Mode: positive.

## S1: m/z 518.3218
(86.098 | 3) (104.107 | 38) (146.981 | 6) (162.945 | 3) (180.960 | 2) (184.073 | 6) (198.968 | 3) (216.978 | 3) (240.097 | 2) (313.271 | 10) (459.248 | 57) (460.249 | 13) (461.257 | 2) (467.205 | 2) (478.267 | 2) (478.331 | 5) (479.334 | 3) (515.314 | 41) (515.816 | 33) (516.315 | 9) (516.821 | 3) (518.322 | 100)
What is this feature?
Likely the lipid LPC 16:0 (C24H50NO7P, [M+Na]+). Retention time: 4.5 min.
Peak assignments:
  104.107 C5H14NO+
  146.981 C2H5NaO4P+
  313.271 C19H37O3+
  459.248 C21H41NaO7P+ (loss of C3H9N)
  478.331 C24H49NO6P+ (loss of HNaO)
  518.322 precursor

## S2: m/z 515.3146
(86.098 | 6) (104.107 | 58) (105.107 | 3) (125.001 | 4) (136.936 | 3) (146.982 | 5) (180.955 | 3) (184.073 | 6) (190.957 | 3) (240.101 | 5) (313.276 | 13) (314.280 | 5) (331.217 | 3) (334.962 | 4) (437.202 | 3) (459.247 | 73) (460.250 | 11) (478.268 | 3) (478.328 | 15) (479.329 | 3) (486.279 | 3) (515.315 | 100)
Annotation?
Ion formula probably C26H47N2O6S+. Another ion of the same compound would help confirm this. Retention time: 4.5 min.

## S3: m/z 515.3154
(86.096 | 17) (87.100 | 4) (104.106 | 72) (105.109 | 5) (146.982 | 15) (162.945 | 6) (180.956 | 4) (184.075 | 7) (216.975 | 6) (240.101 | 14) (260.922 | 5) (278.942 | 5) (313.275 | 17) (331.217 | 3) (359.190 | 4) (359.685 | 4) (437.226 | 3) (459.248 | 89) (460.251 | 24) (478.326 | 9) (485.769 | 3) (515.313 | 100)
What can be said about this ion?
Ion formula probably C26H47N2O6S+. Another ion of the same compound would help confirm this. Retention time: 4.5 min.
Peak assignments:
  86.096 C5H12N+
  104.106 C5H14NO+
  184.075 C12H10NO+
  240.101 C15H14NO2+
  313.275 C19H37O3+
  359.190 C18H31O5S+
  459.248 C22H39N2O6S+ (loss of C4H8)
  515.313 precursor

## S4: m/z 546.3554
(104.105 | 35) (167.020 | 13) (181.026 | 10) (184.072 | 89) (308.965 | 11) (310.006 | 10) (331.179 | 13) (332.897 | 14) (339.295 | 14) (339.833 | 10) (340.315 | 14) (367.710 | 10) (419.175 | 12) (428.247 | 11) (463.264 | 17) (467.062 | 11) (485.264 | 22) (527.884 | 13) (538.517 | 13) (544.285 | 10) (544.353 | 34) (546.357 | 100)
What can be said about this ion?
Tentatively the lipid LPC 20:3 (C28H52NO7P, [M+H]+). Retention time: 4.5 min.

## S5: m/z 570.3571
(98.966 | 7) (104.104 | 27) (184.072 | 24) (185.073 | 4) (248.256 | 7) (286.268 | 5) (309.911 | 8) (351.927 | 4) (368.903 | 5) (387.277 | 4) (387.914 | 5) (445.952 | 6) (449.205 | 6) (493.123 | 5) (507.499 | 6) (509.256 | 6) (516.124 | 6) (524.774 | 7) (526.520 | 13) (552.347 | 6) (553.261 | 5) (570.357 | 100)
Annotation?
Ion formula probably C30H53NO7P+. Retention time: 4.6 min.

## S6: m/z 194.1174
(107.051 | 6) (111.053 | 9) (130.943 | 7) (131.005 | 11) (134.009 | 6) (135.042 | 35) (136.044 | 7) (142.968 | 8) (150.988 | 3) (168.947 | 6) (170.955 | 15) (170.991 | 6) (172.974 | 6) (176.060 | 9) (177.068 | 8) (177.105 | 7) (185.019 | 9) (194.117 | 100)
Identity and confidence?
Ion formula probably C11H16NO2+. Retention time: 4.8 min.

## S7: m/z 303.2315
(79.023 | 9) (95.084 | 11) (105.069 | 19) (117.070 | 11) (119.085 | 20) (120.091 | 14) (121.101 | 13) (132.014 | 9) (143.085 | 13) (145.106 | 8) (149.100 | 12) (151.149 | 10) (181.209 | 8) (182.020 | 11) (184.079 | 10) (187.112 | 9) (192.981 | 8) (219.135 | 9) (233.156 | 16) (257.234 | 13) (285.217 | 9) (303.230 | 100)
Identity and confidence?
The ion is C20H31O2+. Retention time: 4.9 min.

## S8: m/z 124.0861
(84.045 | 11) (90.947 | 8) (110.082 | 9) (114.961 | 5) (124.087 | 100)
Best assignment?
Ion formula probably C6H10N3+. A better scan would help confirm this. Retention time: 5.0 min.

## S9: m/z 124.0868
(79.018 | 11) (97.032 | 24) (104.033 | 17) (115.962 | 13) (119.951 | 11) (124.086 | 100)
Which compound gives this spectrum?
Ion formula probably C6H10N3+. A better scan would help confirm this. Retention time: 5.1 min.

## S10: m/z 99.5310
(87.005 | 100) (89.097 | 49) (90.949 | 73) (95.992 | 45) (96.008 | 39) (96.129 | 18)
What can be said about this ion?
No annotation. Retention time: 5.1 min.

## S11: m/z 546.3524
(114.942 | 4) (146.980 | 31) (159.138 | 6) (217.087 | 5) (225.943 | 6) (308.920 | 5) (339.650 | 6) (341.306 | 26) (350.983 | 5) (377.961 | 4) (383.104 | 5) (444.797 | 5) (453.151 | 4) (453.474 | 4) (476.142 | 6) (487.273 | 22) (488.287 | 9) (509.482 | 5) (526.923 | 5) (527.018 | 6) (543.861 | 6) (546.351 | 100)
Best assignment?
Tentatively the lipid LPC 18:0 or its isomer PC O-18:0 (C26H54NO7P, [M+Na]+). Retention time: 5.2 min.

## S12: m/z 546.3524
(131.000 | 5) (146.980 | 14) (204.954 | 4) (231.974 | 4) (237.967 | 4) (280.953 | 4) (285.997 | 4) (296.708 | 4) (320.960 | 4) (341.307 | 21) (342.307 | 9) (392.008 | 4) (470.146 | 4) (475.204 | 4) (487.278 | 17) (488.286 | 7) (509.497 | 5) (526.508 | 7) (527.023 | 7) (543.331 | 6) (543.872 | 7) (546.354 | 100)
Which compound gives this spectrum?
Tentatively the lipid LPC 18:0 or its isomer PC O-18:0 (C26H54NO7P, [M+Na]+). Retention time: 5.3 min.

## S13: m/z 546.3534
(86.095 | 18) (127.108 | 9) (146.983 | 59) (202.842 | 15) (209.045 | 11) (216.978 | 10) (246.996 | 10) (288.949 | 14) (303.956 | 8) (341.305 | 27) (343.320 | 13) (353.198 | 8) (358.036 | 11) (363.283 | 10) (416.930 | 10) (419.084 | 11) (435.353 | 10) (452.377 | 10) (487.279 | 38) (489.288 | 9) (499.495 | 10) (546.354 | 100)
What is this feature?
Tentatively the lipid LPC 18:0 or its isomer PC O-18:0 (C26H54NO7P, [M+Na]+). Retention time: 5.3 min.

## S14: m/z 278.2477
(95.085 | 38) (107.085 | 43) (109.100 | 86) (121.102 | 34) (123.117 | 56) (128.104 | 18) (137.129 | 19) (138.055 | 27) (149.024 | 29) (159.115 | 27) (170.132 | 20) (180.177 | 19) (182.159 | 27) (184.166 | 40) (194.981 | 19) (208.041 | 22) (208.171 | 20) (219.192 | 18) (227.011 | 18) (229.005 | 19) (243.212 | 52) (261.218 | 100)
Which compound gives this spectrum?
No confident match or formula. Retention time: 5.3 min.

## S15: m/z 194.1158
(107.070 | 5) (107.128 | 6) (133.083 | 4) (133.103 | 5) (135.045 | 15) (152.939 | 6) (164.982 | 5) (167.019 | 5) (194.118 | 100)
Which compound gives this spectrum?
Ion formula probably C11H16NO2+. A better scan would help confirm this. Retention time: 5.3 min.

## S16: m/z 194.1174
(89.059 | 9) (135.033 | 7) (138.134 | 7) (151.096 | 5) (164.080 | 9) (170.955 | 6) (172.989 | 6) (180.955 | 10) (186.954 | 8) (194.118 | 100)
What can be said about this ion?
Ion formula probably C11H16NO2+. Retention time: 5.3 min.

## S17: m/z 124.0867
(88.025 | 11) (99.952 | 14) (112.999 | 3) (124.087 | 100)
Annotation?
Ion formula probably C6H10N3+. Retention time: 5.3 min.

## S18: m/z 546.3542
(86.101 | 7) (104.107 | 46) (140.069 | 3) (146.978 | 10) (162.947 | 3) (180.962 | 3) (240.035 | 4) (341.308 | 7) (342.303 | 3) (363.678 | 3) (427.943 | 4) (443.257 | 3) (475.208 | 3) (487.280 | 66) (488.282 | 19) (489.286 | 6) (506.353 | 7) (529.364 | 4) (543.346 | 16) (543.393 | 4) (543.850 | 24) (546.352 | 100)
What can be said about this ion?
Likely the lipid LPC 18:0 (C26H54NO7P, [M+Na]+). Retention time: 5.4 min.
Peak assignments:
  104.107 C5H14NO+
  140.069 C7H10NO2+
  487.280 C23H45NaO7P+ (loss of C3H9N)
  546.352 precursor

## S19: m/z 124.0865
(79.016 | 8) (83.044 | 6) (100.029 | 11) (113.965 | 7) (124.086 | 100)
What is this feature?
Ion formula probably C6H10N3+. A better scan would help confirm this. Retention time: 5.4 min.

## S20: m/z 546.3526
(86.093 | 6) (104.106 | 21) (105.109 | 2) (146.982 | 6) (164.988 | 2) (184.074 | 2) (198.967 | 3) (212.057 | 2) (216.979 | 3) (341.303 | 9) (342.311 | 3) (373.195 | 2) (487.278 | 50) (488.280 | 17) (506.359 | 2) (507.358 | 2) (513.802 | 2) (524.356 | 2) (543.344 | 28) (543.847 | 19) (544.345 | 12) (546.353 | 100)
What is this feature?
Likely the lipid LPC 18:0 (C26H54NO7P, [M+Na]+). Retention time: 5.4 min.
Peak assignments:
  104.106 C5H14NO+
  146.982 C2H5NaO4P+
  341.303 C21H41O3+
  487.278 C23H45NaO7P+ (loss of C3H9N)
  546.353 precursor

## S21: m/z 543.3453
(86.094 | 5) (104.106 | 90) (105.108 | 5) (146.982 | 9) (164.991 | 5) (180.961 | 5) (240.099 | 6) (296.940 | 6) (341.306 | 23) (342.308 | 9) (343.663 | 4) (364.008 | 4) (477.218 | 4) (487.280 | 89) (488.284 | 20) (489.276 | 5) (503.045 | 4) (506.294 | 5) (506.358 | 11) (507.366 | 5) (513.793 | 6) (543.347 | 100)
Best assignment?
Mass differences fit C4H8 to 487.280. Retention time: 5.4 min.

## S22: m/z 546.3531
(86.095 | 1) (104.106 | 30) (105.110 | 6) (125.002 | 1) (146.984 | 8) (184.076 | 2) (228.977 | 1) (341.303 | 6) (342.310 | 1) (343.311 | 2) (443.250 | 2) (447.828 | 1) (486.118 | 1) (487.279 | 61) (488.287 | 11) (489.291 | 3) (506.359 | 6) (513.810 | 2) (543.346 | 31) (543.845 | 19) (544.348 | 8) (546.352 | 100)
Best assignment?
Likely the lipid LPC 18:0 (C26H54NO7P, [M+Na]+). Retention time: 5.4 min.
Peak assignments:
  104.106 C5H14NO+
  146.984 C4H4O4P+
  341.303 C21H41O3+
  487.279 C23H45NaO7P+ (loss of C3H9N)
  546.352 precursor

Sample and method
Sample origin: Mus musculus
MS platform: maXis
Study: CalTech murine model autism study
